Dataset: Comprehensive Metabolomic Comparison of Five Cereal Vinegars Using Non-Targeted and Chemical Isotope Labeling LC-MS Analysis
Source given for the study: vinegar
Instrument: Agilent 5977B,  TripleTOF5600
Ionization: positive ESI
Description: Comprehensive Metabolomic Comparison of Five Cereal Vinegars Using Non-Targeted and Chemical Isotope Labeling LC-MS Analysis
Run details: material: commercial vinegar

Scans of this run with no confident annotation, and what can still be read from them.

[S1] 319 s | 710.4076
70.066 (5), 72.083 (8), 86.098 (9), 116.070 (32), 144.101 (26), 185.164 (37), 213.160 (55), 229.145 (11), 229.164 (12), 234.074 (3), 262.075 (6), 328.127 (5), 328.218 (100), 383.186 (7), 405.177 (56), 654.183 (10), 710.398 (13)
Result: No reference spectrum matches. Formula: undetermined. Small ions: 116.070 C5H10NO2+, 70.066 C4H8N+.

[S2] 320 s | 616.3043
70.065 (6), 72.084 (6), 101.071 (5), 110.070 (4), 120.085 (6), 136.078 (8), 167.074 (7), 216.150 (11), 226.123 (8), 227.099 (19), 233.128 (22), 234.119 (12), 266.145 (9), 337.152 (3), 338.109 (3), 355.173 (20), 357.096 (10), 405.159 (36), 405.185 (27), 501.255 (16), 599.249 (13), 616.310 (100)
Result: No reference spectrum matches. Formula: undetermined. Small ions: 101.071 C4H9N2O+, 70.065 C4H8N+. Possible markers: 70.065 (proline immonium).

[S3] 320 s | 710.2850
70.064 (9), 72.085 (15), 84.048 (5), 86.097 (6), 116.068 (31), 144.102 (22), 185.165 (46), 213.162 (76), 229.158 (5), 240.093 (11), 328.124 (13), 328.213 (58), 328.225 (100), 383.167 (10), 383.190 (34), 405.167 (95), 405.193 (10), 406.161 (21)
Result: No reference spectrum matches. Formula: undetermined. Small ions: 86.097 C5H12N+, 70.064 C4H8N+.

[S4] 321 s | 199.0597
50.019 (5), 51.025 (9), 65.040 (9), 77.040 (37), 93.036 (5), 95.052 (7), 96.018 (5), 97.028 (19, C5H5O2+ (C4H6O3 lost)), 103.055 (6, C8H7+ (CH4O5 lost)), 123.005 (4), 123.043 (4, C7H7O2+ (C2H4O3 lost)), 125.022 (39, C6H5O3+ (C3H6O2 lost)), 127.058 (5), 128.047 (4), 131.048 (12), 140.047 (100), 154.061 (5), 156.067 (5), 171.090 (7), 179.058 (11), 181.048 (9, C9H9O4+ (H2O lost)), 181.070 (9)
Result: Tentatively Syringic acid, COc1cc(C(=O)O)cc(OC)c1O (C9H10O5, [M+H]+). Class: Benzene and substituted derivatives.
Possible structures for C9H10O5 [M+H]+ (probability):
Syringic acid, COc1cc(C(=O)O)cc(OC)c1O 0.56
3-Hydroxy-4,5-dimethoxybenzoic acid, COc1cc(C(=O)O)cc(O)c1OC 0.17
none of these 0.27

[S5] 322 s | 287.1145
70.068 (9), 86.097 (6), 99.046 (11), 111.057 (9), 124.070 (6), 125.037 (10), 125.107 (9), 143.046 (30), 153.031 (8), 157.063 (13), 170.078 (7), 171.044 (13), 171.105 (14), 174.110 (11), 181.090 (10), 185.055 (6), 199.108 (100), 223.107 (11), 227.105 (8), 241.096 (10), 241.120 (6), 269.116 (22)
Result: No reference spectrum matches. Candidate ion formulas, none certain: C14H15N4O3+ (73% of fragment height); C12H20N2O4P+ (72% of fragment height). Small ions: 111.057 C5H7N2O+, 86.097 C5H12N+.

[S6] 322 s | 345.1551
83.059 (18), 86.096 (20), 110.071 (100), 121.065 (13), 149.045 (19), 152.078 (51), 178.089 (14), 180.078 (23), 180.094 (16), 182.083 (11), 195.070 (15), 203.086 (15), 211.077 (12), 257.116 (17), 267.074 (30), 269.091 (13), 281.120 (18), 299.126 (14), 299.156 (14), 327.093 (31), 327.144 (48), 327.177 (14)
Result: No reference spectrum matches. Formula: undetermined. Mass differences fit H2O to 327.144. Small ions: 86.096 C5H12N+. Possible markers: 86.096 (leucine or isoleucine immonium).

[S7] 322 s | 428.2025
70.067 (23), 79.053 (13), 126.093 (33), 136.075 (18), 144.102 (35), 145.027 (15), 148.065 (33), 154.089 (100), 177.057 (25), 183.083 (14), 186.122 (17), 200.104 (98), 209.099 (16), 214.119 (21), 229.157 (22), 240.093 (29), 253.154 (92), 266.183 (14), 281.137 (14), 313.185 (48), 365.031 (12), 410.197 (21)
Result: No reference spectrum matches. Formula: undetermined.

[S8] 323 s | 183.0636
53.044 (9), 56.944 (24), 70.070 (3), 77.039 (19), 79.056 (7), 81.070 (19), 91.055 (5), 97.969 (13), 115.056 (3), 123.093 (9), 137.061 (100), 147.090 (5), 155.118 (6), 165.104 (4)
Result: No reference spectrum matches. Formula: undetermined. Small ions: 81.070 C6H9+, 77.039 C6H5+.

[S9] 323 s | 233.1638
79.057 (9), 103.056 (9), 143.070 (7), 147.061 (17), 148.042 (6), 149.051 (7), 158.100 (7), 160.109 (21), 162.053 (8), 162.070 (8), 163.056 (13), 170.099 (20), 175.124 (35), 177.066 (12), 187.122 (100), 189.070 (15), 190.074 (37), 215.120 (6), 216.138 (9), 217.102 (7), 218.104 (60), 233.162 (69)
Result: Ion formula probably C14H21N2O+.

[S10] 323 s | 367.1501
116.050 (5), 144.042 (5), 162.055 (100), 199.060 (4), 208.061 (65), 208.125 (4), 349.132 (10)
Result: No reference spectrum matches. Candidate ion formulas, none certain: C17H23N2O7+ (75% of fragment height). Small ions: 116.050 C8H6N+.

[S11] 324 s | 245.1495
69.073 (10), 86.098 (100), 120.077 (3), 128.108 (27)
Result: The ion is C11H21N2O4+. A better scan would help confirm this.

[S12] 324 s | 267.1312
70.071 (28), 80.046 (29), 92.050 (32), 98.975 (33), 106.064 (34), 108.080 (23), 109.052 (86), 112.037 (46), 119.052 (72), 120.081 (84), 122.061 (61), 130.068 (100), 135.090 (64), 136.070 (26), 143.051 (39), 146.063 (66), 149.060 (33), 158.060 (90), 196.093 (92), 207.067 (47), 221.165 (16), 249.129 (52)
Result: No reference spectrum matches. Formula: undetermined. Mass differences fit C5H8O4 to 135.090.

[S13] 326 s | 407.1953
86.098 (100, C5H12N+), 104.052 (15, C4H10NS+), 139.039 (9, C7H7O3+), 148.071 (15, C4H10N3O3+), 150.055 (21, C8H8NO2+), 158.095 (9, C11H12N+), 184.069 (10), 210.095 (10, C11H16NOS+ (C5H15N3O5 lost)), 212.133 (21), 223.063 (11), 230.156 (8), 238.102 (40), 240.129 (14), 240.146 (22, C9H22NO6+ (C7H9N3S lost)), 263.138 (35, C14H19N2O3+ (C2H12N2O3S lost)), 264.133 (12, C13H18N3O3+ (C3H13NO3S lost)), 269.059 (18), 275.154 (12, C11H23N4O2S+ (C5H8O4 lost)), 310.180 (14, C12H28N3O4S+ (C4H3NO2 lost)), 371.221 (10), 389.188 (43, C16H29N4O5S+ (H2O lost)), 407.193 (16, C16H31N4O6S+ precursor)
Result: Ion formula probably C16H31N4O6S+.

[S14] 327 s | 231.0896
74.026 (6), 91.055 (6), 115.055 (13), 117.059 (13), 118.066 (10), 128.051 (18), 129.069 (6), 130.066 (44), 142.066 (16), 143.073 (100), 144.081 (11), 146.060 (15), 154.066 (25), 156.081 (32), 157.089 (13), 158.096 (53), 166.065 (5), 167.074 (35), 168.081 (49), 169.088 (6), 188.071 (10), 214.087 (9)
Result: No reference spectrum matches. Formula: undetermined. Mass differences fit CH2O2 + H2O to 167.074, C2H2O3 to 157.089. Small ions: 158.096 C11H12N+, 156.081 C11H10N+, 142.066 C10H8N+, 130.066 C9H8N+, 118.066 C8H8N+, 115.055 C9H7+, 91.055 C7H7+. Possible markers: 130.066 (indole methylene).

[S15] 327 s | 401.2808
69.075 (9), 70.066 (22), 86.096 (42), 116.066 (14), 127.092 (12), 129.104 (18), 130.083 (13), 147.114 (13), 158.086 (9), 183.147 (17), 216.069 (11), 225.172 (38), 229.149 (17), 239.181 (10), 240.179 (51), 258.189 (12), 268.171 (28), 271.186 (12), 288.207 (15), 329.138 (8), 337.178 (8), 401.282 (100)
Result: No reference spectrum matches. Formula: undetermined. Small ions: 86.096 C5H12N+, 70.066 C4H8N+. Possible markers: 86.096 (leucine or isoleucine immonium), 70.066 (proline immonium).

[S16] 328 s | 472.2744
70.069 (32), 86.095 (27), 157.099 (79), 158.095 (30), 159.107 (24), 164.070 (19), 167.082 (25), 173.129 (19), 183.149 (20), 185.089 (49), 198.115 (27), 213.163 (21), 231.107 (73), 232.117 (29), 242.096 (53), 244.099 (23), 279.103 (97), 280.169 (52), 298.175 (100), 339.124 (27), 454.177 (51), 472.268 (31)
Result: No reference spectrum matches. Formula: undetermined. Small ions: 86.095 C5H12N+. Possible markers: 86.095 (leucine or isoleucine immonium).

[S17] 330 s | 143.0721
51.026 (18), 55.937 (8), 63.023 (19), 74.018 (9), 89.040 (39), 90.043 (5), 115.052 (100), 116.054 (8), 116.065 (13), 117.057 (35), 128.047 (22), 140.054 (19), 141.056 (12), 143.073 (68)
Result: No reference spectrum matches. Formula: undetermined. Mass differences fit 3 H2O to 89.040.

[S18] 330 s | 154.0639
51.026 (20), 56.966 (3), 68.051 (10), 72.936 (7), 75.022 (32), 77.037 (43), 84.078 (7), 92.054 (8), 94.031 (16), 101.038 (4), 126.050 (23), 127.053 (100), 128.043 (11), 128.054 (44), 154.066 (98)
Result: Ion formula probably C11H8N+. May be an in-source fragment.

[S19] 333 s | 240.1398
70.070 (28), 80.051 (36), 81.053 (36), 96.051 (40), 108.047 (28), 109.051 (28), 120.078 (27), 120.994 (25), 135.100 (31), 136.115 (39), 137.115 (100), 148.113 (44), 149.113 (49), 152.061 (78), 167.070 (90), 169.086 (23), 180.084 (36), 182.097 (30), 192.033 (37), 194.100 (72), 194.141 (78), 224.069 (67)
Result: Ion formula probably C12H19N2O3+. The selected precursor is its M+1 isotope peak.

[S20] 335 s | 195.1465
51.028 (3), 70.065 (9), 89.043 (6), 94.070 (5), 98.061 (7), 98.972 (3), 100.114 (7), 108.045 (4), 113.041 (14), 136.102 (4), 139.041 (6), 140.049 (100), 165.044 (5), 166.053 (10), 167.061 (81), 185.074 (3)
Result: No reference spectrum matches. Formula: undetermined. Small ions: 70.065 C4H8N+.

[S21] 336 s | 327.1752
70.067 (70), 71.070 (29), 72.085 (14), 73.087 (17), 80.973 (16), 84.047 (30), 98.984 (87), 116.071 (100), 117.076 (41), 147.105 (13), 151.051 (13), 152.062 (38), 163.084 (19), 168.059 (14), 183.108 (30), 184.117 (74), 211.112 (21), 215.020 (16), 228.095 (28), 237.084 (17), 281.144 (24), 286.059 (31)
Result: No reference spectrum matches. Formula: undetermined. Small ions: 116.071 C5H10NO2+.

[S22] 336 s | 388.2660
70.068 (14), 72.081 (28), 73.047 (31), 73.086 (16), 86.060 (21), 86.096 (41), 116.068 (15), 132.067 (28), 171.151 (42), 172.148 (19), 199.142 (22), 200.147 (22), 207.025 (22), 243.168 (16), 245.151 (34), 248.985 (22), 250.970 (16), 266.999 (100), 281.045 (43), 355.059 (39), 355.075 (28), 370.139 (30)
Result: Ion formula probably C18H35N4O5+. The selected precursor is its M+1 isotope peak.
